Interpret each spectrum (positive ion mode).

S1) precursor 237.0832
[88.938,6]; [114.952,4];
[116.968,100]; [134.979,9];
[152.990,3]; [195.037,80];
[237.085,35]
Reads as calcium adduct ion (CaC8H21O3S+). Estimated probability 0.93. RT = 556 s

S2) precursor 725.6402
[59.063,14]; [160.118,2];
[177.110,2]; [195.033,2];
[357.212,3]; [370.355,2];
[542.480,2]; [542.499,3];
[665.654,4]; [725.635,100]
Ion formula probably C43H85N2O6+. Another ion of the same compound would help confirm this. RT = 558 s

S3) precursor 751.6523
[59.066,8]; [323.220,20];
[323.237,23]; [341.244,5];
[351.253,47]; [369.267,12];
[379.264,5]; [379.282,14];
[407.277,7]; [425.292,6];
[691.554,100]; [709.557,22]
Ion formula probably C45H87N2O6+. Another ion of the same compound would help confirm this. RT = 559 s

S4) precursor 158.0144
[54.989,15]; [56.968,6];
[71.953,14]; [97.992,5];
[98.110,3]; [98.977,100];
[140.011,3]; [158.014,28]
Likely inorganic or metal-containing ion. Estimated probability 0.80. RT = 564 s

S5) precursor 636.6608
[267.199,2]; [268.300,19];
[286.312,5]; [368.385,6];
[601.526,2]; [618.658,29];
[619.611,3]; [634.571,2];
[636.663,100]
Tentatively N-[(2S,3R)-3-hydroxyoctadecan-2-yl]tetracosanamide, CCCCCCCCCCCCCCCCCCCCCCCC(=O)NC(C)C(O)CCCCCCCCCCCCCCC or a related isomer (C42H85NO2, [M+H]+). Estimated probability 0.53. RT = 565 s.
Candidates for C42H85NO2 [M+H]+, with the chance of each: N-[(2S,3R)-3-hydroxyoctadecan-2-yl]tetracosanamide, CCCCCCCCCCCCCCCCCCCCCCCC(=O)NC(C)C(O)CCCCCCCCCCCCCCC, p=53%; N-(1-hydroxyoctadecan-2-yl)tetracosanamide, CCCCCCCCCCCCCCCCCCCCCCCC(=O)NC(CO)CCCCCCCCCCCCCCCC, p=5%; none of these, p=42%
Annotated peaks: 636.663 precursor; 618.658 C42H84NO+ loss of H2O; 286.312 C18H40NO+; 268.300 C18H38N+

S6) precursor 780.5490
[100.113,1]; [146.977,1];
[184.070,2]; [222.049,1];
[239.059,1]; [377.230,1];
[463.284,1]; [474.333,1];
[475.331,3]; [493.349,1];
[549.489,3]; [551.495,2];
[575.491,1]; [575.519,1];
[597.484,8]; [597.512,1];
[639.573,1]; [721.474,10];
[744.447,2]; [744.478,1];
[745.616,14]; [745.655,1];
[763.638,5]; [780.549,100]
Ion formula probably C42H80NNaO8P+. This spectrum alone may not be enough to confirm it. Estimated probability 0.70. RT = 566 s.
Annotated peaks: 780.549 precursor; 721.474 C39H71NaO8P+ loss of C3H9N; 222.049 C5H14NNaO5P+; 100.113 C6H14N+

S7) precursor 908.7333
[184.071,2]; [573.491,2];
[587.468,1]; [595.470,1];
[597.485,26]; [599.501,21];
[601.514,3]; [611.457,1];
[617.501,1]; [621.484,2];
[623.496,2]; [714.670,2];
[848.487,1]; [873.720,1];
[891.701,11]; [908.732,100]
Ion C57H98NO7+, likely [M+NH4]+ of C57H94O7; structure open. Likely class: Glycerolipids. Estimated probability 0.96. RT = 569 s.
Annotated peaks: 908.732 precursor; 621.484 C41H65O4+; 599.501 C39H67O4+; 597.485 C39H65O4+; 587.468 C37H63O5+

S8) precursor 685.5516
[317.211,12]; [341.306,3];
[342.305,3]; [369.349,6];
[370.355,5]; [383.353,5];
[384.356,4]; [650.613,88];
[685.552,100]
Ion formula probably C45H74NaO3+. Another ion of the same compound would help confirm this. RT = 573 s

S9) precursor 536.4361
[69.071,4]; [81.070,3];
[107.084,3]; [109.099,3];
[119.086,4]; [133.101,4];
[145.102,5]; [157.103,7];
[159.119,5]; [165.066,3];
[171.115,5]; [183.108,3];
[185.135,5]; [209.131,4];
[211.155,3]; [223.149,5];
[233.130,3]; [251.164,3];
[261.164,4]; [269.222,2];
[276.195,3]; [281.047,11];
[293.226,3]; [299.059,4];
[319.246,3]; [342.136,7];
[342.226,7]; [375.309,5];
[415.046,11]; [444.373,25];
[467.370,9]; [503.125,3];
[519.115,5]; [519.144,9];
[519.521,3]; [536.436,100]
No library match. No confident formula. Fragments with one fitting formula: 145.102 C11H13+, 133.101 C10H13+, 119.086 C9H11+, 81.070 C6H9+. RT = 575 s

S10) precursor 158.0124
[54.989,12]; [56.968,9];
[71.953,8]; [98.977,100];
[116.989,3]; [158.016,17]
Likely inorganic or metal-containing ion. Estimated probability 0.80. RT = 577 s

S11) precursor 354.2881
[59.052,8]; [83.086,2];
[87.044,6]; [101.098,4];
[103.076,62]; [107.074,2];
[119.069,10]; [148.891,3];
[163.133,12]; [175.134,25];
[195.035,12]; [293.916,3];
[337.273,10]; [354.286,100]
Ion C17H40NO6+, likely [M+NH4]+ of C17H36O6; structure open. Likely class: Organooxygen compounds. Estimated probability 0.82. RT = 578 s.
Candidates for C17H36O6 [M+NH4]+, with the chance of each: CCCCOCCOCCOCOCCOCCOCCCC, p=36%; none of these, p=64%
Annotated peaks: 354.286 precursor; 175.134 C9H19O3+; 163.133 C8H19O3+; 103.076 C5H11O2+; 87.044 C4H7O2+

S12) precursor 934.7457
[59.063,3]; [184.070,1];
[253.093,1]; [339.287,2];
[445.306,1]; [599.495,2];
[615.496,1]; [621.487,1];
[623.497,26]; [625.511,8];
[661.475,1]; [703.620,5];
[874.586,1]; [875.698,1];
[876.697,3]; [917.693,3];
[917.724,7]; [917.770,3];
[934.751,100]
Ion formula probably C59H100NO7+. This scan alone may not settle the call. RT = 579 s

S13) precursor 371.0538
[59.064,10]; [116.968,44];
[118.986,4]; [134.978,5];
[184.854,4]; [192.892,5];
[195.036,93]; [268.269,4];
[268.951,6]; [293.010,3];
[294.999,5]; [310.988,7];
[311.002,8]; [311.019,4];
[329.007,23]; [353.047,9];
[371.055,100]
Likely metal adduct ion. Estimated probability 0.78. RT = 580 s

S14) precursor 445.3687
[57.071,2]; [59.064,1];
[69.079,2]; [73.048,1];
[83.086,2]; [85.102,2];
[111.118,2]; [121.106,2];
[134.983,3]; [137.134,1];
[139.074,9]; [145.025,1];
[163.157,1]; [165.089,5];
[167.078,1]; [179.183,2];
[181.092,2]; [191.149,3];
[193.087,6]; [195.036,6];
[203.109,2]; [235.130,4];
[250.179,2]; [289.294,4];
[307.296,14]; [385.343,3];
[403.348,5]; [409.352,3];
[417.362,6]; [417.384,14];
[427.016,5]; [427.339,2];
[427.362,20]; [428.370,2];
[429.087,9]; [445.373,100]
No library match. No confident formula. Fragments with one fitting formula: 111.118 C8H15+, 85.102 C6H13+, 83.086 C6H11+, 57.071 C4H9+. RT = 580 s

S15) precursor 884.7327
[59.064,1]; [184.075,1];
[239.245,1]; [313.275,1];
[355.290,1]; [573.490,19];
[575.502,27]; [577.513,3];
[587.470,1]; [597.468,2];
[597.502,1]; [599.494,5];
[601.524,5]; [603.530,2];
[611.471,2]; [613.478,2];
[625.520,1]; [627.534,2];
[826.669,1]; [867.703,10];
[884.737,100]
Ion formula probably C55H98NO7+. RT = 581 s.
Annotated peaks: 884.737 precursor; 867.703 C55H95O7+ loss of NH3; 627.534 C41H71O4+; 625.520 C41H69O4+; 611.471 C39H63O5+; 601.524 C39H69O4+; 599.494 C38H65NO4+•; 575.502 C37H67O4+; 573.490 C37H65O4+; 313.275 C19H37O3+

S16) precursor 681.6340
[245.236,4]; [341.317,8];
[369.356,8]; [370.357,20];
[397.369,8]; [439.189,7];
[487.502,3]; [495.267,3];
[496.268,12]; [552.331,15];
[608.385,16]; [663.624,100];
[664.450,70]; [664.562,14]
Ion formula probably C43H85O5+. This scan alone may not settle the call. RT = 583 s

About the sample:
Source: Homo sapiens
This injection: material: fasted plasma; method: positive mode QTOF; clinical group: healthy control
Study: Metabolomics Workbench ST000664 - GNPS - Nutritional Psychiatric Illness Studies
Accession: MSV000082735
